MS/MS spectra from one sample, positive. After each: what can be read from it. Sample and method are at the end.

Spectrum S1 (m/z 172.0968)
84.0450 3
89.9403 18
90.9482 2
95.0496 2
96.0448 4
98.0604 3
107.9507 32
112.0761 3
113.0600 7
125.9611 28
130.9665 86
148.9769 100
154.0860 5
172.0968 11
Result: The ion is C8H14NO3+. A better scan would help confirm this. Much of the strong signal is not assigned to this ion. It comes off at 120 s.

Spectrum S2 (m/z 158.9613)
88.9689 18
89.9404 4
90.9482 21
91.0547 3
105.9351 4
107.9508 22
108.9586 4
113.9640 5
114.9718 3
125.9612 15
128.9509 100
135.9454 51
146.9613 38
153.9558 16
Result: Likely inorganic or metal-containing ion. It comes off at 121 s.

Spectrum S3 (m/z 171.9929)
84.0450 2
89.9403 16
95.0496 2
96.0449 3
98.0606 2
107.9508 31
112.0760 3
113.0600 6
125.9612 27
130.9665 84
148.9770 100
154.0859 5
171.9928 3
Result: Likely inorganic or metal-containing ion. It comes off at 121 s.

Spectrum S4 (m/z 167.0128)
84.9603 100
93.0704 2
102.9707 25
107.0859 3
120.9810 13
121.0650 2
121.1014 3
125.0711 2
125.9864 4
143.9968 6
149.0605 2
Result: Likely inorganic or metal-containing ion. It comes off at 122 s.

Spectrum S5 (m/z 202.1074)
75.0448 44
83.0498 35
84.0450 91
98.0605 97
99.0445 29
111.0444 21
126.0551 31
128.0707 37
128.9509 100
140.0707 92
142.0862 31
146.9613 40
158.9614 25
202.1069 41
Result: The ion is C9H16NO4+. It comes off at 123 s.
Assigned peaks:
- 202.1069 = precursor
- 142.0862 = C7H12NO2+ (loss of C2H4O2)
- 140.0707 = C7H10NO2+ (loss of C2H6O2)
- 128.0707 = C6H10NO2+ (loss of C3H6O2)
- 126.0551 = C6H8NO2+ (loss of C3H8O2)
- 111.0444 = C6H7O2+ (loss of C3H9NO2)
- 99.0445 = C5H7O2+
- 98.0605 = C5H8NO+
- 84.0450 = C4H6NO+
- 83.0498 = C5H7O+
- 75.0448 = C3H7O2+

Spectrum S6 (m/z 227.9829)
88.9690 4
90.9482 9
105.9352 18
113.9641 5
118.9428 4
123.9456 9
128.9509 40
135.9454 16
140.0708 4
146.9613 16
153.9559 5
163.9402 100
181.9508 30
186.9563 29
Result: Likely inorganic or metal-containing ion. It comes off at 123 s.

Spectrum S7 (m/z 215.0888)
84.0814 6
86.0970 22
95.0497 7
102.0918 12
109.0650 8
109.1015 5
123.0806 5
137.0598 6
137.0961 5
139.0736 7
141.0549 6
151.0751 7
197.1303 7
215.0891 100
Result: Low-mass fragments fit 141.0549 C7H9O3+. No confident formula. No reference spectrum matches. It comes off at 123 s.

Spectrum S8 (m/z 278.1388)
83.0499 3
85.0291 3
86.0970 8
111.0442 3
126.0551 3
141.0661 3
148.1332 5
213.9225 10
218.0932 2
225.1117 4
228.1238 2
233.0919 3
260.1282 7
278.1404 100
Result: Tentative composition C15H20NO4+. A better scan would help confirm this. It comes off at 123 s.
Assigned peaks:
- 278.1404 = precursor
- 260.1282 = C15H18NO3+ (loss of H2O)
- 228.1238 = C11H18NO4+ (loss of C4H2)
- 225.1117 = C12H17O4+ (loss of C3H3N)
- 218.0932 = C13H14O3+•
- 126.0551 = C6H8NO2+
- 111.0442 = C6H7O2+
- 86.0970 = C5H12N+
- 85.0291 = C4H5O2+
- 83.0499 = C5H7O+

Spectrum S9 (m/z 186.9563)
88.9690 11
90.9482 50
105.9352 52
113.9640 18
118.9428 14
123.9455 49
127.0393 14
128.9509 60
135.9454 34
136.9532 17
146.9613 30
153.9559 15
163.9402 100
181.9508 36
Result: Likely inorganic or metal-containing ion. It comes off at 124 s.

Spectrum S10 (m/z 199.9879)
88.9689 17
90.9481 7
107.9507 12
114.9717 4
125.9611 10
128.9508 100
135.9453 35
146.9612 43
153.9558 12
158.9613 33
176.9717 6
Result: Likely inorganic or metal-containing ion. It comes off at 125 s.

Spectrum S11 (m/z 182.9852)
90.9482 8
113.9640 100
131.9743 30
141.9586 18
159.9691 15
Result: Likely inorganic or metal-containing ion. It comes off at 125 s.

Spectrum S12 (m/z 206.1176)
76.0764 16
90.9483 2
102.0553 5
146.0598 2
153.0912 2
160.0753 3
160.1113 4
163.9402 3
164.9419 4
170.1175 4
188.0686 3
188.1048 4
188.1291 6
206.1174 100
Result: Tentative composition C12H16NO2+. A better scan would help confirm this. It comes off at 125 s.

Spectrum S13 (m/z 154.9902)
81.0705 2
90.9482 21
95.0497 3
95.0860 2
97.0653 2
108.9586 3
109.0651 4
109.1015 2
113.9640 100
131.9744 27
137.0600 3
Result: Likely iron adduct ion: FeC4H7N2O+. It comes off at 126 s.

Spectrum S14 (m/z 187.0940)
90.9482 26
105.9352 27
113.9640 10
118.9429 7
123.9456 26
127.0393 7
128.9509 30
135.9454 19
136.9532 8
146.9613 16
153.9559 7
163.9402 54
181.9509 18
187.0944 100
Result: The ion is C7H16NaO4+. Another ion of the same compound would help confirm this. Much of the strong signal is not assigned to this ion. It comes off at 126 s.

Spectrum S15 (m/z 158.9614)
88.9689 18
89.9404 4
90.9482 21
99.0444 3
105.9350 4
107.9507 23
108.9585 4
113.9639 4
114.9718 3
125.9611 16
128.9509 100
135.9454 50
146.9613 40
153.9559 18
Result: Likely inorganic or metal-containing ion. It comes off at 127 s.

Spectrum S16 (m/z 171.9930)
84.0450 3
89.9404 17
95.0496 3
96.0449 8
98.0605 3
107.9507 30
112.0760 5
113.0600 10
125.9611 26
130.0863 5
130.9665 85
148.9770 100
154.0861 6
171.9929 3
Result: Likely inorganic or metal-containing ion. It comes off at 127 s.

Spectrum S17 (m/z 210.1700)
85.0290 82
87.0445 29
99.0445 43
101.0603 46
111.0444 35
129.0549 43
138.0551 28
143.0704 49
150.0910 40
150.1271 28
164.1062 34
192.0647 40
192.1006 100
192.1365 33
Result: The ion is C9H24NO4+. A better scan would help confirm this. It comes off at 128 s.

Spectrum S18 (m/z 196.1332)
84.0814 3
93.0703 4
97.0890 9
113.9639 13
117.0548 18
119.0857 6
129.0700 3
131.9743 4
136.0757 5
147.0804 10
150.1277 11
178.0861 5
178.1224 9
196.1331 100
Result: The ion is C11H18NO2+. It comes off at 128 s.
Assigned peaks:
- 196.1331 = precursor
- 178.1224 = C11H16NO+ (loss of H2O)
- 150.1277 = C10H16N+ (loss of CH2O2)
- 147.0804 = C10H11O+ (loss of CH7NO)
- 136.0757 = C8H10NO+ (loss of C3H8O)
- 129.0700 = C10H9+ (loss of CH9NO2)
- 119.0857 = C9H11+ (loss of C2H7NO2)
- 93.0703 = C7H9+
- 84.0814 = C5H10N+

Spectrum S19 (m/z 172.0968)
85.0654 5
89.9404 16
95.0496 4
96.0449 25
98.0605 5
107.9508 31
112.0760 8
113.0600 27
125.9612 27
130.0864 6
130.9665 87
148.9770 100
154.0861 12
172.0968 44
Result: Tentative composition C8H14NO3+. Much of the strong signal is not assigned to this ion. It comes off at 129 s.

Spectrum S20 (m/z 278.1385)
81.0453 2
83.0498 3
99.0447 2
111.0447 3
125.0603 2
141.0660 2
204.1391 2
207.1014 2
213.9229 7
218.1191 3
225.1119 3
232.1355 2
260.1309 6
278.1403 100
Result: The ion is C15H20NO4+. A better scan would help confirm this. It comes off at 130 s.
Assigned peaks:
- 278.1403 = precursor
- 225.1119 = C12H17O4+ (loss of C3H3N)
- 207.1014 = C12H15O3+ (loss of C3H5NO)
- 204.1391 = C13H18NO+ (loss of C2H2O3)
- 125.0603 = C7H9O2+
- 111.0447 = C6H7O2+
- 99.0447 = C5H7O2+
- 83.0498 = C5H7O+

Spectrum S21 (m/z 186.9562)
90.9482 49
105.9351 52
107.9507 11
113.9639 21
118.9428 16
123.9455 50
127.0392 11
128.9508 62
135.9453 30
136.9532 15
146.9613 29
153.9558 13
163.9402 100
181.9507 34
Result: Likely inorganic or metal-containing ion. It comes off at 131 s.

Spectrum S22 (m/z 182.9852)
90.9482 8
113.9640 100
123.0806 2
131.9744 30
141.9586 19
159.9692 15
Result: Likely inorganic or metal-containing ion. It comes off at 131 s.

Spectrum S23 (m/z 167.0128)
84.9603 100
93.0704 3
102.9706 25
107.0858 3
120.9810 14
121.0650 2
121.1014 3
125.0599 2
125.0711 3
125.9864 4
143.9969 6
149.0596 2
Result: Likely inorganic or metal-containing ion. It comes off at 131 s.

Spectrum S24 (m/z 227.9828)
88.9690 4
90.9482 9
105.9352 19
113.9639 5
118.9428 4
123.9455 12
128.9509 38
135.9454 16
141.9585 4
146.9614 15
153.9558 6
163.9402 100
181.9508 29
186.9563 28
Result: Likely inorganic or metal-containing ion. It comes off at 131 s.

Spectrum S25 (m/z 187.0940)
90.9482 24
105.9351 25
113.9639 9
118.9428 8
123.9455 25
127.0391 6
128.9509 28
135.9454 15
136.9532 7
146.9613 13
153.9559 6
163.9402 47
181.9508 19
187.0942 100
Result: The ion is C7H16NaO4+. Another ion of the same compound would help confirm this. Much of the strong signal is not assigned to this ion. It comes off at 132 s.

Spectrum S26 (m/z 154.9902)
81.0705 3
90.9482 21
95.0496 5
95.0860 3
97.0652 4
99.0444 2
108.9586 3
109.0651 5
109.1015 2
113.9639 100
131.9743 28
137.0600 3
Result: Likely iron adduct ion: FeC4H7N2O+. It comes off at 132 s.

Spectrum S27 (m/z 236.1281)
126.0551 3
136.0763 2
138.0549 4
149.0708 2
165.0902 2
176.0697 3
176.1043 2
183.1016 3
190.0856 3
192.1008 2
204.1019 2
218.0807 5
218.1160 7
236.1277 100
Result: Tentative composition C13H18NO3+. It comes off at 132 s.
Assigned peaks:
- 236.1277 = precursor
- 204.1019 = C12H14NO2+ (loss of CH4O)
- 190.0856 = C11H12NO2+ (loss of C2H6O)
- 183.1016 = C10H15O3+ (loss of C3H3N)
- 138.0549 = C7H8NO2+ (loss of C6H10O)
- 136.0763 = C8H10NO+
- 126.0551 = C6H8NO2+

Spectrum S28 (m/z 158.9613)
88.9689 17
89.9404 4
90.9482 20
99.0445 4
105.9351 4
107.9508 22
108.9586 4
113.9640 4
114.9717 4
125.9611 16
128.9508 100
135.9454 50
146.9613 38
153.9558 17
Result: Likely inorganic or metal-containing ion. It comes off at 133 s.

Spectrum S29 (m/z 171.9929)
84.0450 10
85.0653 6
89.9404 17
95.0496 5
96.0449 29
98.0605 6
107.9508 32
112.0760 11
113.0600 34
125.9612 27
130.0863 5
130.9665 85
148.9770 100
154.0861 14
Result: Likely inorganic or metal-containing ion. It comes off at 133 s.

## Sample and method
Source given for the study: environmental samples
Mass spectrometer: Q Exactive
Study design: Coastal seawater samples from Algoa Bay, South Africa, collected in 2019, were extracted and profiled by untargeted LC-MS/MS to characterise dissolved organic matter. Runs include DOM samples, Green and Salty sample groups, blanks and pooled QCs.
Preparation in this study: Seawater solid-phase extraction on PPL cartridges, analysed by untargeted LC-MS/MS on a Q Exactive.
Run details: material: coastal sea water DOM; extract: PPL solid-phase extraction
Title: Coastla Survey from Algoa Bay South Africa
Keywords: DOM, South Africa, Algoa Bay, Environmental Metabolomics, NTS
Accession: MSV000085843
